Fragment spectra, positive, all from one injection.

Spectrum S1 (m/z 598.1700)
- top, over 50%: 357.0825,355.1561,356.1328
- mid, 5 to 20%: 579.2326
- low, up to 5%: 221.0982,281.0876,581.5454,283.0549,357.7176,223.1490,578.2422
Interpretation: Candidate ion formulas, none certain: C31H29NNaO10+, score 0.38. tR 19.7 min.

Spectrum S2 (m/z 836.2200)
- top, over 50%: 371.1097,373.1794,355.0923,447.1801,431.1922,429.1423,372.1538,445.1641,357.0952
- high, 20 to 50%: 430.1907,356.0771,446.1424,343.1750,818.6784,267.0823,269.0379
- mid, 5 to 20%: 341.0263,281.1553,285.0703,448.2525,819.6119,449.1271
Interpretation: Likely siloxane background ion. A better scan would help confirm this. tR 19.7 min.

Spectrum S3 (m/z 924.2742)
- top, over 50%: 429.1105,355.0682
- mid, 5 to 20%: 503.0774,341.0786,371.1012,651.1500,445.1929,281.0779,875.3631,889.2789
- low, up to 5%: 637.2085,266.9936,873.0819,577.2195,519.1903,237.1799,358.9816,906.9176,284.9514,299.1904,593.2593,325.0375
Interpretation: Likely siloxane background ion. A better scan would help confirm this. tR 20.2 min.

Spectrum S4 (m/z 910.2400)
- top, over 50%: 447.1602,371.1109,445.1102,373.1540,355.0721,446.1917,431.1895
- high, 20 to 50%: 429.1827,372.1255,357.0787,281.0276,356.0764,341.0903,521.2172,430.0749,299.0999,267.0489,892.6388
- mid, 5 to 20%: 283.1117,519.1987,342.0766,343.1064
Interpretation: Likely siloxane background ion. A better scan would help confirm this. tR 21.1 min.

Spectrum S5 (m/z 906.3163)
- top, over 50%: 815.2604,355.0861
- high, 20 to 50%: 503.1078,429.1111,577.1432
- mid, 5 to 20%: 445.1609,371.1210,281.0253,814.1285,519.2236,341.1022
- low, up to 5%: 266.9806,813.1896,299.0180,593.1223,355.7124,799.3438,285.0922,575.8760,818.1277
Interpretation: Likely siloxane background ion. A better scan would help confirm this. tR 21.3 min.

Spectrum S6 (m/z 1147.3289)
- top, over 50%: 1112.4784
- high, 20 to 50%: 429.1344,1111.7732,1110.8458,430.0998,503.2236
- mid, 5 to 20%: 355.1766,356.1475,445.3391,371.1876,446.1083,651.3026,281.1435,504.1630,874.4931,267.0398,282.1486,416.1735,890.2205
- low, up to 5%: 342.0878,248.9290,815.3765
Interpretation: Ion formula probably C54H60NaO26+. Much of the strong signal is not assigned to this ion. tR 21.4 min.

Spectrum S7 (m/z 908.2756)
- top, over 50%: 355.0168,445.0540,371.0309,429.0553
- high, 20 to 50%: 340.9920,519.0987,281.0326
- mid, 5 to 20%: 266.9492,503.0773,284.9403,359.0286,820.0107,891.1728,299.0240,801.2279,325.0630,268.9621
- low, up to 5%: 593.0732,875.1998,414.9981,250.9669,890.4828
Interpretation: Likely siloxane background ion. A better scan would help confirm this. tR 21.9 min.

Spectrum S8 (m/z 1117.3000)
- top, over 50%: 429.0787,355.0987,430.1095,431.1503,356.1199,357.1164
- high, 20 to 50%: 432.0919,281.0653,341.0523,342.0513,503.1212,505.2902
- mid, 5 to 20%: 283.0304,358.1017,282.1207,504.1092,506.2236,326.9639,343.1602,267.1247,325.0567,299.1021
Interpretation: Likely siloxane background ion. A better scan would help confirm this. tR 25.3 min.

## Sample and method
Mass spectrometer: LTQ Velos ETD
Method: LC-MS/MS lipidomics, positive mode
Run type: blank
Study: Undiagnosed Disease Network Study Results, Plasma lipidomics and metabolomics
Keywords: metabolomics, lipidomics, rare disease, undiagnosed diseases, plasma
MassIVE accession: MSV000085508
